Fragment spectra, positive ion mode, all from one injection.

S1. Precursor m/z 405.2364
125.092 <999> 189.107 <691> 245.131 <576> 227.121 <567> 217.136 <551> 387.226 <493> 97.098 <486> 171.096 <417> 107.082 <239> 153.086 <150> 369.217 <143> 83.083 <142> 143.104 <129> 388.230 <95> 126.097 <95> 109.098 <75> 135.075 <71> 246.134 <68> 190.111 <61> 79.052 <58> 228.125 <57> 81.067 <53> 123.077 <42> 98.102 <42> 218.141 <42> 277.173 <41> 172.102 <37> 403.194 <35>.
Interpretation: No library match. No formula scored well. Mass differences fit H2O to 387.226, 2 H2O to 369.217. Retention 282 s.

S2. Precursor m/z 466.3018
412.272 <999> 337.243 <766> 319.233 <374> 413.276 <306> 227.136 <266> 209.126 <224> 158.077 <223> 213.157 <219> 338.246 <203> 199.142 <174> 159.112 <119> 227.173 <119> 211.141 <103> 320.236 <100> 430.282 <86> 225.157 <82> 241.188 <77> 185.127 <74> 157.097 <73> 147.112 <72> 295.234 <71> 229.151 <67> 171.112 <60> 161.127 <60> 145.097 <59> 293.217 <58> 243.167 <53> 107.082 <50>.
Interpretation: Likely Taurolithocholic acid, CC(CCC(=O)NCCS(=O)(=O)O)C1CCC2C3CCC4CC(O)CCC4(C)C3CCC12C or a close isomer (C26H45NO5S, [M+H-H2O]+). A better scan would help confirm this. Estimated probability 0.79. Retention 287 s.
Structure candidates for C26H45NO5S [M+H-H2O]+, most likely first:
Taurolithocholic acid, CC(CCC(=O)NCCS(=O)(=O)O)C1CCC2C3CCC4CC(O)CCC4(C)C3CCC12C 16%
something else 84%
Annotated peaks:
293.217 C15H33O3S+
319.233 C17H35O3S+
337.243 C17H37O4S+
412.272 C26H38NOS+ loss of 3 H2O
430.282 C26H40NO2S+ loss of 2 H2O

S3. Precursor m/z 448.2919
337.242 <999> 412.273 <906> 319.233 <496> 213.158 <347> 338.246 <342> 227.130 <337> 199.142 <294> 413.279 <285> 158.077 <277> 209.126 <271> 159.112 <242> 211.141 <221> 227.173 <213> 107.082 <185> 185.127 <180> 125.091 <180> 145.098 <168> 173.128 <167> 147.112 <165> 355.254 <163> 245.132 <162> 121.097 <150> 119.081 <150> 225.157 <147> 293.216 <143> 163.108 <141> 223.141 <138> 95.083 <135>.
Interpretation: Ion formula C22H42NO8+; adduct and structure open. A better scan would help confirm this. Retention 287 s.

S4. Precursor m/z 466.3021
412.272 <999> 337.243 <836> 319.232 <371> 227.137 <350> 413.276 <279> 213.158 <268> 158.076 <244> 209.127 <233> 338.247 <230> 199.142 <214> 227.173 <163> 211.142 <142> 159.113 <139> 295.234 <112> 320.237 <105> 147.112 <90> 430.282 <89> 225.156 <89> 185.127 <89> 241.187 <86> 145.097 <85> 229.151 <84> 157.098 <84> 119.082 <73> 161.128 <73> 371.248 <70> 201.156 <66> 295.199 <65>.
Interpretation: Best ion formula, uncertain: C26H42NO6+. The selected precursor is its M+2 isotope peak. Estimated probability 0.59. Retention 288 s.

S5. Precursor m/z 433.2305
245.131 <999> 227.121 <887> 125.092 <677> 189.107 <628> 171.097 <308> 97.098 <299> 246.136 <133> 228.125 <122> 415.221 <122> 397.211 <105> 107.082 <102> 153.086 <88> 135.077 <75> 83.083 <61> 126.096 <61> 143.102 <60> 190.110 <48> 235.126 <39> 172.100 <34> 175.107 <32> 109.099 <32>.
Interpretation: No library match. No formula scored well. Mass differences fit H2O to 415.221, 2 H2O to 397.211. Retention 289 s.

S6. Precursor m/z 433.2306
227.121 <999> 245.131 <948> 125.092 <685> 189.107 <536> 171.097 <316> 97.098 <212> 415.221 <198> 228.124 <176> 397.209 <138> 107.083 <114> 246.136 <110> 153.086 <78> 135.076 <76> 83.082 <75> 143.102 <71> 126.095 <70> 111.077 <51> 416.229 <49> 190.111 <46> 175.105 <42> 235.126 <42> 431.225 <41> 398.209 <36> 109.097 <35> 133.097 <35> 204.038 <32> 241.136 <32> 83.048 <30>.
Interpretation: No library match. No formula scored well. Mass differences fit H2O to 415.221, 2 H2O to 397.209. Retention 291 s.

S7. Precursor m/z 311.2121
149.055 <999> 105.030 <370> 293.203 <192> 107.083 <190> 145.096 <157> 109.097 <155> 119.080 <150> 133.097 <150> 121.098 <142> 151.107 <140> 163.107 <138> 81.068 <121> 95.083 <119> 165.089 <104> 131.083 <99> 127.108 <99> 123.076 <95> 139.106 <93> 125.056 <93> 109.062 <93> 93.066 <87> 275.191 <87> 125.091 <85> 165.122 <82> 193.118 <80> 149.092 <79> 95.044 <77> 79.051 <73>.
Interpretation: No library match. No formula scored well. Mass differences fit H2O to 293.203. Fragments with one fitting formula: 119.080 C4H11N2O2+. Retention 296 s.

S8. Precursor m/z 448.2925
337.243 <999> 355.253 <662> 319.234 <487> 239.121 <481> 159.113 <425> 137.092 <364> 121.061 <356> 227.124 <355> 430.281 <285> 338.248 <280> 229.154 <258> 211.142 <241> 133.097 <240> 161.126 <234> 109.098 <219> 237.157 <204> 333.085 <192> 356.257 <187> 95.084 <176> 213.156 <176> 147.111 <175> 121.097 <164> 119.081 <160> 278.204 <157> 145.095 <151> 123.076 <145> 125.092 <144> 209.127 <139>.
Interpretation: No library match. No formula scored well. Mass differences fit H2O to 430.281. Retention 301 s.

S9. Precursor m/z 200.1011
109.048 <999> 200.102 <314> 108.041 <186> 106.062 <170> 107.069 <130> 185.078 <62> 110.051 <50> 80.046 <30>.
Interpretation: C8H14N3O3+; most likely C8H13N3O3 as [M+H]+. No structure assigned. Estimated probability 0.72. Retention 305 s.

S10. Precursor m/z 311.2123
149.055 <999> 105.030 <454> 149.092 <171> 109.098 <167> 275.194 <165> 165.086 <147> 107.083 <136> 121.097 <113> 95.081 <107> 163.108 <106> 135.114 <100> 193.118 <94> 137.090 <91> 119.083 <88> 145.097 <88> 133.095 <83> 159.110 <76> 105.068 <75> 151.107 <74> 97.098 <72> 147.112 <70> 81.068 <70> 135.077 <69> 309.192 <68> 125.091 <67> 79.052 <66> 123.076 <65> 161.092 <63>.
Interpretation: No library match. No formula scored well. Mass differences fit 2 H2O to 275.194. Retention 311 s.

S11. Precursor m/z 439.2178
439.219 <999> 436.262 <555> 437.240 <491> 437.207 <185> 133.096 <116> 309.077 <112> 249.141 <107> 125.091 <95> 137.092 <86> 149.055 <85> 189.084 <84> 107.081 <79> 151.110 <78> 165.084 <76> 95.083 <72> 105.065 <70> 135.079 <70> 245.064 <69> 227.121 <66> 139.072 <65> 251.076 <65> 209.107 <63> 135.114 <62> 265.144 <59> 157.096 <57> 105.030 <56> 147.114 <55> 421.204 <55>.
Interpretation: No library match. No formula scored well. Fragments with one fitting formula: 133.096 C5H13N2O2+. Retention 312 s.

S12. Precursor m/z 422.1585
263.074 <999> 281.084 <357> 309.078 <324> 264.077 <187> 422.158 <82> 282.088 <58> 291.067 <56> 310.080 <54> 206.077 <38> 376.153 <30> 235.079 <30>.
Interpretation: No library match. Tentative formulas, best first: C19H24N3O8+ (94% of fragment height); C20H28N3O3S2+ (97% of fragment height); C16H28N3O8S+ (97% of fragment height). Retention 326 s.

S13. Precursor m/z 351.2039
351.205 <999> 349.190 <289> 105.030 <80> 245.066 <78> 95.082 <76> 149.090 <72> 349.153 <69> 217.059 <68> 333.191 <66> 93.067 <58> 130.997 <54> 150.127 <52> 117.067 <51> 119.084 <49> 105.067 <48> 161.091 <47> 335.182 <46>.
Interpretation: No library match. Tentative formulas, best first: C17H27N4O4+ (68% of fragment height). Mass differences fit H2O to 333.191. Retention 328 s.

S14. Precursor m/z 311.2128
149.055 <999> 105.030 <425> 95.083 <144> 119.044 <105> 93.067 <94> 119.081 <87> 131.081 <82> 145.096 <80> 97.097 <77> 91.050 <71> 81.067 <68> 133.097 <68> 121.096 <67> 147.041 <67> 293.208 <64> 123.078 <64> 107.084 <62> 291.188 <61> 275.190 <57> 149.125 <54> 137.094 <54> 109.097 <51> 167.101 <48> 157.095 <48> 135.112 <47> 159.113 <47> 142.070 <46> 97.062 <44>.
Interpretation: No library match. No formula scored well. Fragments with one fitting formula: 121.096 C4H13N2O2+. Retention 329 s.

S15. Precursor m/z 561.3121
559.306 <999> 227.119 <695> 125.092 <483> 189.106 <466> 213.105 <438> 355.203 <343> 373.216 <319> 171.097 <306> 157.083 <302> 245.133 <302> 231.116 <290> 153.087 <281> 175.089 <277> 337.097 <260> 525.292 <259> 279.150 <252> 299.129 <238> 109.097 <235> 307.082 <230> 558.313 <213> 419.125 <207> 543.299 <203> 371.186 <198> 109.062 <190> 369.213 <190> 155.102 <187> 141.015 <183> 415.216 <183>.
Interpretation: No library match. No formula scored well. Mass differences fit H2O to 543.299, 2 H2O to 525.292. Retention 335 s.

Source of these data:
Organism: Homo sapiens
Acquired on: maXis
Preparation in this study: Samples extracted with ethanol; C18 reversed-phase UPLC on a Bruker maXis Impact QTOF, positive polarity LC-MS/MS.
Method: C18 RP-UPLC maXis Impact positive mode
Material: feces
Clinical group: healthy late preterm infant
